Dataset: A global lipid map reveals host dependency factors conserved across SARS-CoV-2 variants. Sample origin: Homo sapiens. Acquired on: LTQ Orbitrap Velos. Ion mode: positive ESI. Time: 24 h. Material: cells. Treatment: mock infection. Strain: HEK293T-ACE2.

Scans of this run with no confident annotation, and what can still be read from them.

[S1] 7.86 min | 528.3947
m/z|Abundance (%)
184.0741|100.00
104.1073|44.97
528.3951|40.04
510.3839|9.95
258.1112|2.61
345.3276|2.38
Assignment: Low-mass fragments fit 104.1073 C5H14NO+. Possible markers: 104.1073 (choline). Candidate ion formulas, none certain: C28H55N3O4P+ 0.10. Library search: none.

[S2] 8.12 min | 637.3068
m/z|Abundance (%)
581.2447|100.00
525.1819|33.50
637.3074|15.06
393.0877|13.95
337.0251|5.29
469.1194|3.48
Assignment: Neutral losses: C4H8 to 581.2447. Candidate ion formulas, none certain: C27H50NaO15+ 0.69; C29H49O15+ 0.20. The first would be C27H50O15 as [M+Na]+. If C27H50NaO15+: fragment formulas: 581.2447 C23H42NaO15+, 525.1819 C19H34NaO15+, 393.0877 C11H21O15+, 337.0251 C7H13O15+. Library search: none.

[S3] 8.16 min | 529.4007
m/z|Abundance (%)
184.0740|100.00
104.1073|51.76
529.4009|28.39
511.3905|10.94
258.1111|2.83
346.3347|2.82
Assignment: Neutral losses: H2O to 511.3905. Candidate ion formulas, none certain: C32H53N2O4+ 0.69; C25H58N2O7P+ 0.28. The first would be C32H52N2O4 as [M+H]+. If C32H53N2O4+: fragments: 511.3905 C32H51N2O3+, 104.1073 C5H14NO+. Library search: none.

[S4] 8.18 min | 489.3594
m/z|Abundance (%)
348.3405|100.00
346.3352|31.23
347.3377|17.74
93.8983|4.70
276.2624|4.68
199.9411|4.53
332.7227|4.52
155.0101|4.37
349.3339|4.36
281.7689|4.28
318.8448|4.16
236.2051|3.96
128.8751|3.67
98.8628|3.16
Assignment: Composition C30H49O5+; not identified further. This scan alone may not settle the call.
Chance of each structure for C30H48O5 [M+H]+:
bayogenin, CC1(C)CCC2(C(=O)O)CCC3(C)C(=CCC4C5(C)CC(O)C(O)C(C)(CO)C5CCC43C)C2C1: 0.11
something else: 0.89

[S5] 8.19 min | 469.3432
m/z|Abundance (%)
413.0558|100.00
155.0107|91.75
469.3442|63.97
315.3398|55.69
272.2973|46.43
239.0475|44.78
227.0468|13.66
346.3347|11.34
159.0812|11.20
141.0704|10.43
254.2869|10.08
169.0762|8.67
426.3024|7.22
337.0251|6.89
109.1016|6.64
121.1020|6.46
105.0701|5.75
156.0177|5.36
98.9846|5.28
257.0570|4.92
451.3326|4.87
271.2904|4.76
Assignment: Low-mass fragments fit 141.0704 C11H9+, 121.1020 C9H13+, 109.1016 C8H13+, 105.0701 C8H9+. Formula: undetermined. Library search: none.

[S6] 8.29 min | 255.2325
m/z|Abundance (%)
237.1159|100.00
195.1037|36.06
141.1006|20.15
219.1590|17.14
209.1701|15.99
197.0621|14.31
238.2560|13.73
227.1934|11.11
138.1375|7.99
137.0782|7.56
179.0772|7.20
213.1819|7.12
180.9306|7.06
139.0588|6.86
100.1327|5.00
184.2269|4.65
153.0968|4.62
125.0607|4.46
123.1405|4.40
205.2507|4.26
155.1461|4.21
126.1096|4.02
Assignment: Best ion formula, uncertain: C16H31O2+. Much of the strong signal is not assigned to this ion.

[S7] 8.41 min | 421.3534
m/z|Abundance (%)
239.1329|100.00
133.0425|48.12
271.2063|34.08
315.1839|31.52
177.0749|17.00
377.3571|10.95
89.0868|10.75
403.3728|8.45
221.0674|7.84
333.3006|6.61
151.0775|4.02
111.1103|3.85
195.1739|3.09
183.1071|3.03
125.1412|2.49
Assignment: Composition C23H49O6+; not identified further. This scan alone may not settle the call. Much of the strong signal is not assigned to this ion.

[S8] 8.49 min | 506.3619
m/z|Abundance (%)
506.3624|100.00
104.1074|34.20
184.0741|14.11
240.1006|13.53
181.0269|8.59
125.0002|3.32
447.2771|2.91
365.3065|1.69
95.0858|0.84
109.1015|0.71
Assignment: Likely formula C26H52NO6P ([M+H]+, ion C26H53NO6P+). Class: Glycerophospholipids.
Fragment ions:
104.1074: C5H14NO+
125.0002: C2H6O4P+
181.0269: C5H10O5P+
184.0741: C5H15NO4P+
240.1006: C8H19NO5P+
365.3065: C23H41O3+
506.3624: C26H53NO6P+ (precursor)

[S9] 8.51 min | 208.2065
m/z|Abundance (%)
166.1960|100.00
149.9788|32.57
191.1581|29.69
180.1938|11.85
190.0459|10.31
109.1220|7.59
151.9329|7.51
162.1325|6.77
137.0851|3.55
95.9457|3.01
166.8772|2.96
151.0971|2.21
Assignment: Best ion formula, uncertain: C14H26N+. Much of the strong signal is not assigned to this ion.

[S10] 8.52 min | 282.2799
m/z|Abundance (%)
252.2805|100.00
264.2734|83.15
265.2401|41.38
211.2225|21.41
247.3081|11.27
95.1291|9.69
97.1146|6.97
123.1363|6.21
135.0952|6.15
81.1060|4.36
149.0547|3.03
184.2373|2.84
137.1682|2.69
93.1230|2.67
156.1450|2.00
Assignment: Best ion formula, uncertain: C18H36NO+.

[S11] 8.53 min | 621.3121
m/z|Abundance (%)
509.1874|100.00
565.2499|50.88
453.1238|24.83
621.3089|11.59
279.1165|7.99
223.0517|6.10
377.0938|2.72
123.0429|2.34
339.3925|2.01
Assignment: Best ion formula, uncertain: C33H51O7P2+. This spectrum alone may not be enough to confirm it.
Fragment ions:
279.1165: C15H20O3P+
453.1238: C21H27O7P2+
509.1874: C25H35O7P2+
565.2499: C29H43O7P2+
621.3089: C33H51O7P2+ (precursor)

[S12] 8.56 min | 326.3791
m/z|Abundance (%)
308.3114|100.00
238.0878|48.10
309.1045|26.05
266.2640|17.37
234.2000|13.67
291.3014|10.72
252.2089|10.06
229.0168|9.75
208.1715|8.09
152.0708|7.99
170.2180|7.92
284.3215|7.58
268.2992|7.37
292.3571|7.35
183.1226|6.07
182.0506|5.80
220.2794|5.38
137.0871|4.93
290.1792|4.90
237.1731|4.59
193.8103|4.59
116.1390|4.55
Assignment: Best ion formula, uncertain: C22H48N+. Much of the strong signal is not assigned to this ion.

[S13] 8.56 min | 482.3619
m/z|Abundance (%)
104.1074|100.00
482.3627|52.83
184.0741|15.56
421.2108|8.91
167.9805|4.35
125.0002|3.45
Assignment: Probably LPC O-16:0, C24H52NO6P, as [M+H]+.
Fragment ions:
104.1074: C5H14NO+
184.0741: C5H15NO4P+
482.3627: C24H53NO6P+ (precursor)

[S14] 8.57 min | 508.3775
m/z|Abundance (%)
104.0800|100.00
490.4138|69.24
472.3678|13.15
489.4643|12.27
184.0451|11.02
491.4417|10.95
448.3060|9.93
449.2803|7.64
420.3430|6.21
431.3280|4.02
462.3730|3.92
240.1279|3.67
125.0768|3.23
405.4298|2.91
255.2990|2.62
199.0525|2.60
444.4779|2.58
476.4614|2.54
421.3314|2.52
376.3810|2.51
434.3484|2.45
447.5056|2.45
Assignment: Best ion formula, uncertain: C26H55NO6P+. Much of the strong signal is not assigned to this ion.

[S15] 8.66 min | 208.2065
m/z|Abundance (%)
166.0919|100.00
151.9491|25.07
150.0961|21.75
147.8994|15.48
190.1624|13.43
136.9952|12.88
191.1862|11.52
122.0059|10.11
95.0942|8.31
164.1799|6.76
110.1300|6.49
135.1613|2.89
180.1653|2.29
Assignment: Best ion formula, uncertain: C14H26N+. Much of the strong signal is not assigned to this ion.

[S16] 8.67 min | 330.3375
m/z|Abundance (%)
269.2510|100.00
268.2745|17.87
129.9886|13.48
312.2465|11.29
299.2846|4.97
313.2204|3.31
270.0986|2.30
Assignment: Best ion formula, uncertain: C20H44NO2+. This scan alone may not settle the call. Much of the strong signal is not assigned to this ion.

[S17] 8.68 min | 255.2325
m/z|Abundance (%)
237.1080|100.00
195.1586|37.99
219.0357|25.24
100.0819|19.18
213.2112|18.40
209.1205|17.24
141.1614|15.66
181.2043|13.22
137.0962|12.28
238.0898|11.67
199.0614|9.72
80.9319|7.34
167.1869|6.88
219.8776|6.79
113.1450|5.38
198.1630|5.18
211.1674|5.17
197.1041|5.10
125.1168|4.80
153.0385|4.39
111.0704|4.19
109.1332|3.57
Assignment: Best ion formula, uncertain: C16H31O2+. Much of the strong signal is not assigned to this ion.

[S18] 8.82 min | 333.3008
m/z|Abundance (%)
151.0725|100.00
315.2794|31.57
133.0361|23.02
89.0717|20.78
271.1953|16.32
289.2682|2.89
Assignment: Composition C19H41O4+; not identified further. This scan alone may not settle the call. Much of the strong signal is not assigned to this ion.

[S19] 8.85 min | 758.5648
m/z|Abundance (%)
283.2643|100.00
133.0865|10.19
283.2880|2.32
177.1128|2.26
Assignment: Likely CCCCCCCCCCCCCCCC(=O)OCCOCCOCCOCCOCCOCCOCCOCCOCCOCCOCCO or a close isomer (C38H76O13, [M+NH4]+).
Fragment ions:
133.0865: C6H13O3+
283.2643: C18H35O2+
Chance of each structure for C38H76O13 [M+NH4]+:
CCCCCCCCCCCCCCCC(=O)OCCOCCOCCOCCOCCOCCOCCOCCOCCOCCOCCO: 0.73
something else: 0.27

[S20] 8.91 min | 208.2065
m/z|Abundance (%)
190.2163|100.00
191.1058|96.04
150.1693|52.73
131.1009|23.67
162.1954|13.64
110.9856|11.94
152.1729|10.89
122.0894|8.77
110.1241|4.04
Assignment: Best ion formula, uncertain: C14H26N+. Much of the strong signal is not assigned to this ion.

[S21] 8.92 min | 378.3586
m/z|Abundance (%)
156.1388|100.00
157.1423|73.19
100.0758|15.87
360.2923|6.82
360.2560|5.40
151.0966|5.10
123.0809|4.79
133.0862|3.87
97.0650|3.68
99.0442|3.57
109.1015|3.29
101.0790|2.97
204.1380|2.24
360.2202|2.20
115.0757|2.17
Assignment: Best ion formula, uncertain: C21H48NO4+. This spectrum alone may not be enough to confirm it.
Fragment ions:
123.0809: C8H11O+
151.0966: C6H15O4+
156.1388: C9H18NO+

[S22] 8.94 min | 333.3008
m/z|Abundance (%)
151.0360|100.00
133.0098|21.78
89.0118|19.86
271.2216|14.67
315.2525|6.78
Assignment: Composition C19H41O4+; not identified further. This scan alone may not settle the call. Much of the strong signal is not assigned to this ion.
